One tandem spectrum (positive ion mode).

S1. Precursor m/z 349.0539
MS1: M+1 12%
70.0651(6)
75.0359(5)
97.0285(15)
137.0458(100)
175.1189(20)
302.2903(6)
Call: [M+H]+ of C10H13N4O8P; best candidate, uncertain: Inosine-5'-monophosphate, O=c1nc[nH]c2c1ncn2C1OC(COP(=O)(O)O)C(O)C1O. (p = 0.68). tR 13.1 min. CE 50.
Ranked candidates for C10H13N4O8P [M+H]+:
68% Inosine-5'-monophosphate, O=c1nc[nH]c2c1ncn2C1OC(COP(=O)(O)O)C(O)C1O
32% other
Peak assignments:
m/z 70.0651 C4H8N+
m/z 97.0285 C5H5O2+
m/z 137.0458 C5H5N4O+

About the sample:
Source: Homo sapiens (uninfected)
Acquired on: Thermo Orbitrap Exploris 240
Health: uninfected
Time: 12 h
Material: red blood cells
Treatment: vehicle (DMSO)
Sample: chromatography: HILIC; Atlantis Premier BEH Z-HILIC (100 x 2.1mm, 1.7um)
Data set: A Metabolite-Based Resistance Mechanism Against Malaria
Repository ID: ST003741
